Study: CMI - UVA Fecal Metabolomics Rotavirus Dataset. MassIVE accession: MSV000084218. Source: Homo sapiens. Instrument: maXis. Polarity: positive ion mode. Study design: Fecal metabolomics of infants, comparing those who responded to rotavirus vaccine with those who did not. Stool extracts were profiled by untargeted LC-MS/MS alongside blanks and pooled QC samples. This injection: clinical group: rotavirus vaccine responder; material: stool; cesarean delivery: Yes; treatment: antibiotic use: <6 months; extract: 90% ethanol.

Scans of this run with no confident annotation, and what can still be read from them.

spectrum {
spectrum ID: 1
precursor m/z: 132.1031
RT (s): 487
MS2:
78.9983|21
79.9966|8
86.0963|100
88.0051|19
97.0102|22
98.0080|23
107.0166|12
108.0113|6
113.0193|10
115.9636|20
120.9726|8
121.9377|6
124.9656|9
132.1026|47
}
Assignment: Composition C6H14NO2+; not identified further. This scan alone may not settle the call.

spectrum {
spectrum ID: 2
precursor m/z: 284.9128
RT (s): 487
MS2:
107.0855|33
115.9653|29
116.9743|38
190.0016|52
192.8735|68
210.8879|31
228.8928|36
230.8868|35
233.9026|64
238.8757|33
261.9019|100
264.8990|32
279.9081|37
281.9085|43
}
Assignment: Reads as inorganic or metal-containing ion. This scan alone may not settle the call. Confidence 0.77.

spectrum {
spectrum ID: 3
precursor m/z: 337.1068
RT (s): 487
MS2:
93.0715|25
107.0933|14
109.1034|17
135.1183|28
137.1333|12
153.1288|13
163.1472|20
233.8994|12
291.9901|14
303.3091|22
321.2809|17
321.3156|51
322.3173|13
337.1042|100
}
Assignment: Tentative composition C18H18NaO5+.

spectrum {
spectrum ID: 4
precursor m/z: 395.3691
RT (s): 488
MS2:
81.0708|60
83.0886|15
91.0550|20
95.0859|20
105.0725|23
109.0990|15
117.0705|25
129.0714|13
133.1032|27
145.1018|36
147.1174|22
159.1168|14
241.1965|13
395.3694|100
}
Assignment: Tentative composition C29H47+. Confidence 0.86.
Candidates, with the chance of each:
  Ikshusterol, CCC(CCC(C)C1CCC2C3C(O)C=C4CC(O)CCC4(C)C3CCC12C)C(C)C as [M+H-2H2O]+ (0.19)
  CC=C(CCC(C)C1CCC2C3CC=C4C=CCCC4(C)C3CCC12C)C(C)C as [M+H]+ (0.09)
  CCC(CCC(C)C1CCC2C3C=CC4=CC=CCC4(C)C3CCC12C)C(C)C as [M+H]+ (0.08)
  none of these (0.64)
Fragment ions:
  81.0708 C6H9+
  91.0550 C7H7+
  95.0859 C7H11+
  117.0705 C9H9+
  129.0714 C10H9+
  133.1032 C10H13+
  145.1018 C11H13+
  147.1174 C11H15+
  159.1168 C12H15+
  241.1965 C18H25+
  395.3694 C29H47+ precursor

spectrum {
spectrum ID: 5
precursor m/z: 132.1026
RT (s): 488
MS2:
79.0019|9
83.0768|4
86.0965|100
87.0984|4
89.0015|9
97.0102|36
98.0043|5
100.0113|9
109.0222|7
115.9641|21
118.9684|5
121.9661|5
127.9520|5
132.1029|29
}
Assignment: Tentatively Leucine, CC(C)CC(N)C(=O)O or a related isomer (C6H13NO2, [M+H]+). Likely class: Carboxylic acids and derivatives. Confidence 0.51.
Candidates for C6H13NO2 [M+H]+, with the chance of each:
  Leucine, CC(C)CC(N)C(=O)O (0.51)
  Isoleucine, CCC(C)C(N)C(=O)O (0.07)
  none of these (0.42)
Fragment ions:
  86.0965 C5H12N+ loss of CH2O2
  132.1029 C6H14NO2+ precursor

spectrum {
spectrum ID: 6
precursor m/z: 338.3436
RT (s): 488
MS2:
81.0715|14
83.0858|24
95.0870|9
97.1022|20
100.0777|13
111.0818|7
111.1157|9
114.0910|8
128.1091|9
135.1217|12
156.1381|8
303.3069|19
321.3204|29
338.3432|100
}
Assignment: Composition C22H44NO+; not identified further. Likely class: Fatty Acyls. Confidence 1.00.
Fragment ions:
  81.0715 C6H9+
  83.0858 C6H11+
  95.0870 C7H11+
  97.1022 C7H13+
  100.0777 C5H10NO+
  111.0818 C7H11O+
  114.0910 C6H12NO+
  128.1091 C7H14NO+
  303.3069 C22H39+ loss of H2O + NH3
  338.3432 C22H44NO+ precursor

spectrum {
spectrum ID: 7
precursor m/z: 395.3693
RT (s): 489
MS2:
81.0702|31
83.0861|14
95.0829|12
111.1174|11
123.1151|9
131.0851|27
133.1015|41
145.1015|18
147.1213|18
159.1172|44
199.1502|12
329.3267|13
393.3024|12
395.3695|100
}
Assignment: Tentative composition C29H47+. Likely class: Steroids and steroid derivatives. Confidence 0.88.
Candidates, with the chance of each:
  Ikshusterol, CCC(CCC(C)C1CCC2C3C(O)C=C4CC(O)CCC4(C)C3CCC12C)C(C)C as [M+H-2H2O]+ (0.19)
  Stigmast-4-ene-3,6-diol, CCC(CCC(C)C1CCC2C3CC(O)C4=CC(O)CCC4(C)C3CCC12C)C(C)C as [M+H-2H2O]+ (0.04)
  CCC(CCC(C)C1CCC2C3C=CC4=CC=CCC4(C)C3CCC12C)C(C)C as [M+H]+ (0.04)
  none of these (0.73)
Fragment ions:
  81.0702 C6H9+
  83.0861 C6H11+
  111.1174 C8H15+
  133.1015 C10H13+
  145.1015 C11H13+
  159.1172 C12H15+
  199.1502 C15H19+
  395.3695 C29H47+ precursor

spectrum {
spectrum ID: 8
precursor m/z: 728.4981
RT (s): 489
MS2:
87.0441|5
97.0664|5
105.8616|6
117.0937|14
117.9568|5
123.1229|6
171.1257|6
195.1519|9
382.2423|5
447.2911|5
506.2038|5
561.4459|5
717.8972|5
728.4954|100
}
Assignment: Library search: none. No confident formula. Small ions: 97.0664 C6H9O+, 87.0441 C4H7O2+.

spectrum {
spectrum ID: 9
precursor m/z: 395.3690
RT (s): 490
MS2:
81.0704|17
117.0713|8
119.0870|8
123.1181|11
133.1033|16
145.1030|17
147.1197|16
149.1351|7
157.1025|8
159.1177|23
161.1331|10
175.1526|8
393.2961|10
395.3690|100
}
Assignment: Tentative composition C29H47+. Likely class: Steroids and steroid derivatives. Confidence 0.88.
Candidates, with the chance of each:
  Ikshusterol, CCC(CCC(C)C1CCC2C3C(O)C=C4CC(O)CCC4(C)C3CCC12C)C(C)C as [M+H-2H2O]+ (0.19)
  Stigmast-4-ene-3,6-diol, CCC(CCC(C)C1CCC2C3CC(O)C4=CC(O)CCC4(C)C3CCC12C)C(C)C as [M+H-2H2O]+ (0.04)
  CCC(CCC(C)C1CCC2C3C=CC4=CC=CCC4(C)C3CCC12C)C(C)C as [M+H]+ (0.04)
  none of these (0.73)
Fragment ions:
  81.0704 C6H9+
  117.0713 C9H9+
  119.0870 C9H11+
  123.1181 C9H15+
  133.1033 C10H13+
  145.1030 C11H13+
  157.1025 C12H13+
  159.1177 C12H15+
  161.1331 C12H17+
  395.3690 C29H47+ precursor

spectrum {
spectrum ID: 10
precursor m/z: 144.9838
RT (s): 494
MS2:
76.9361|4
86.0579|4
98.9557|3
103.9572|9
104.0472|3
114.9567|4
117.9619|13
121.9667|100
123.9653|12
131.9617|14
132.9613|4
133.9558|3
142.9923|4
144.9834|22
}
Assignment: Reads as inorganic or metal-containing ion. Confidence 0.80.

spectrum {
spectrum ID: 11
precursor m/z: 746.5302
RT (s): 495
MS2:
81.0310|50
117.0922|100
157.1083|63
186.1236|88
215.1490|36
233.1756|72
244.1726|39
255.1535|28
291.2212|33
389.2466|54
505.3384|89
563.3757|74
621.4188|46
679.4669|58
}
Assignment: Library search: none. No confident formula.

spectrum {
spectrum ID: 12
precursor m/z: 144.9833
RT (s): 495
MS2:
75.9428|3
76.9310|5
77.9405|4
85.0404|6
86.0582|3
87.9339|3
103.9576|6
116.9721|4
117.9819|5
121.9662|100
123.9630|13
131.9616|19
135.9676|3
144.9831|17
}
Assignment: Reads as inorganic or metal-containing ion. Confidence 0.80.

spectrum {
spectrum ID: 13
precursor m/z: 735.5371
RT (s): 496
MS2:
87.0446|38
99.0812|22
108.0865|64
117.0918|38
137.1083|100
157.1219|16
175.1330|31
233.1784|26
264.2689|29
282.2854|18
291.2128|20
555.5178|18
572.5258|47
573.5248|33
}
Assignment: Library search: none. No confident formula. Small ions: 137.1083 C8H13N2+, 87.0446 C4H7O2+.

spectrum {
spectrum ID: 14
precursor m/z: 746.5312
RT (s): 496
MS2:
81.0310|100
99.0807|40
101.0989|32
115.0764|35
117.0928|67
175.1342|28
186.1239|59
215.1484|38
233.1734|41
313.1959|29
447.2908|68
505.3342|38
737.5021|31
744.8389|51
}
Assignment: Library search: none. No confident formula. Small ions: 117.0928 C6H13O2+.

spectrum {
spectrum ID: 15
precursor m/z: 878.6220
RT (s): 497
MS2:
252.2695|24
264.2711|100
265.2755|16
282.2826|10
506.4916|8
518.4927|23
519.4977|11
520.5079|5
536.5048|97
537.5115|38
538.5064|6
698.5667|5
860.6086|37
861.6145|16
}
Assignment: A weak lead: Hex2Cer 34:1;O3, C46H87NO14, [M+H]+. Confidence 0.89.
Fragment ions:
  252.2695 C17H34N+
  264.2711 C18H34N+
  282.2826 C18H36NO+
  518.4927 C34H64NO2+
  536.5048 C34H66NO3+
  698.5667 C40H76NO8+
  860.6086 C46H86NO13+ loss of H2O

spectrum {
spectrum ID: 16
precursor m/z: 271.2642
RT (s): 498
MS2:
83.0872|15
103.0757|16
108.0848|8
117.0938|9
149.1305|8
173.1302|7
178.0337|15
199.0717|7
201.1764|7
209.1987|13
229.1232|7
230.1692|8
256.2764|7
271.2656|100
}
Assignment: Tentative composition C17H35O2+.

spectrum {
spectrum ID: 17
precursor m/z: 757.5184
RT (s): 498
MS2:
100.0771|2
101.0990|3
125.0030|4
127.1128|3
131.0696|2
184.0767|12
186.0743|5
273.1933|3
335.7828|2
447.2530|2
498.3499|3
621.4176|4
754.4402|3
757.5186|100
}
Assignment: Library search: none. No confident formula.

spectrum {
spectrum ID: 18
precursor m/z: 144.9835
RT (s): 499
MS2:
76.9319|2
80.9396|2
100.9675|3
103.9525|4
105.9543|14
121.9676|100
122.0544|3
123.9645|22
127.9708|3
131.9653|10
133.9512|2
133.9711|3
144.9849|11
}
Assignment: Reads as inorganic or metal-containing ion. Confidence 0.80.

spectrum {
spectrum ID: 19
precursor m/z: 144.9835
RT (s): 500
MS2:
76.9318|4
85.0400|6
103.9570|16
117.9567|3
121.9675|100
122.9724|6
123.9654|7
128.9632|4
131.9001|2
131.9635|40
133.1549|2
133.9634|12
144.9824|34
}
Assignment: Reads as inorganic or metal-containing ion. Confidence 0.80.

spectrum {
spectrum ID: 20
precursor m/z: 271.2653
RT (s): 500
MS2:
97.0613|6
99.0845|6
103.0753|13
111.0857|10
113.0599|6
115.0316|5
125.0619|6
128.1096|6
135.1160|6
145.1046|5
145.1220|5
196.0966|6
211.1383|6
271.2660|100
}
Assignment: Tentative composition C17H35O2+.

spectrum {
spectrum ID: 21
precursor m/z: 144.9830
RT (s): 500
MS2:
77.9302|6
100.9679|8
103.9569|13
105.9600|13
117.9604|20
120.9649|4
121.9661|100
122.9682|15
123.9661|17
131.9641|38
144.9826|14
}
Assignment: Reads as inorganic or metal-containing ion. Confidence 0.80.

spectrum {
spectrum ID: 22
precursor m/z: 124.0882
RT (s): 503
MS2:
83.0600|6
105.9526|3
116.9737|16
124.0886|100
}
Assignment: Tentative composition C6H10N3+. This scan alone may not settle the call.

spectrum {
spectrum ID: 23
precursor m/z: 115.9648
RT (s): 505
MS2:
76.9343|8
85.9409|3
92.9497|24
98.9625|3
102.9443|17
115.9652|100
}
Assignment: Reads as inorganic or metal-containing ion. Confidence 0.80.

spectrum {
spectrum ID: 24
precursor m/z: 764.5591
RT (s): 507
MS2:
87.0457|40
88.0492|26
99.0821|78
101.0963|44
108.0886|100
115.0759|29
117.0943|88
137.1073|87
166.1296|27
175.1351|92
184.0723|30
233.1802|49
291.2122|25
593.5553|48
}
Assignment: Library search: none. No confident formula. Small ions: 99.0821 C6H11O+, 87.0457 C4H7O2+.

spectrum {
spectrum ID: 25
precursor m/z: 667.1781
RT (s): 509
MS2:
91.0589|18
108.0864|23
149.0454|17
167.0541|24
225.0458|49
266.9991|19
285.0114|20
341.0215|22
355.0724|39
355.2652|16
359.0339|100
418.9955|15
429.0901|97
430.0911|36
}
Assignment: Reads as siloxane background ion. Confidence 0.95.

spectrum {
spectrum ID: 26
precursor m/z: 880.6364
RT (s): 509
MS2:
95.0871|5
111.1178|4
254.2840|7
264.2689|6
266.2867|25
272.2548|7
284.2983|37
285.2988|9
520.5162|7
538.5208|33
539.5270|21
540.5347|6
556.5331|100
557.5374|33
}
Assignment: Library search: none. No confident formula. Losses from the precursor: C12H20O10 to 556.5331. Small ions: 95.0871 C7H11+.

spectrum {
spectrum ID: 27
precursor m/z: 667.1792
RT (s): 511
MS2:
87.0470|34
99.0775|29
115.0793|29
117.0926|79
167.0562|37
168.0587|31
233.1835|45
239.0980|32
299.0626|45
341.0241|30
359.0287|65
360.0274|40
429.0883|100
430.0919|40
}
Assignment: Reads as siloxane background ion. This scan alone may not settle the call. Confidence 0.93.

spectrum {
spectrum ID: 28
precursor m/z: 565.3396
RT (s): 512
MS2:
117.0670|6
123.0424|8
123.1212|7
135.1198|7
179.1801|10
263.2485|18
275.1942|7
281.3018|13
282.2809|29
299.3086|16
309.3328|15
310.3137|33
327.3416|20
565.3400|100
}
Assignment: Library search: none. No confident formula.

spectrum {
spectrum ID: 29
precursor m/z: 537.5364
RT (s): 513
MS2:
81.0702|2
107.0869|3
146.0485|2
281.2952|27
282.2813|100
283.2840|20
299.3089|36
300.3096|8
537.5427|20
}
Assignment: Tentatively N-[2-(hexadecanoylamino)ethyl]hexadecanamide, CCCCCCCCCCCCCCCC(=O)NCCNC(=O)CCCCCCCCCCCCCCC or a related isomer (C34H68N2O2, [M+H]+). Likely class: Fatty Acyls. Confidence 0.66.
Candidates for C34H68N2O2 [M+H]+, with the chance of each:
  N-[2-(hexadecanoylamino)ethyl]hexadecanamide, CCCCCCCCCCCCCCCC(=O)NCCNC(=O)CCCCCCCCCCCCCCC (0.66)
  none of these (0.34)
Fragment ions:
  281.2952 C18H37N2+
  282.2813 C18H36NO+
  299.3089 C18H39N2O+
  537.5427 C34H69N2O2+ precursor
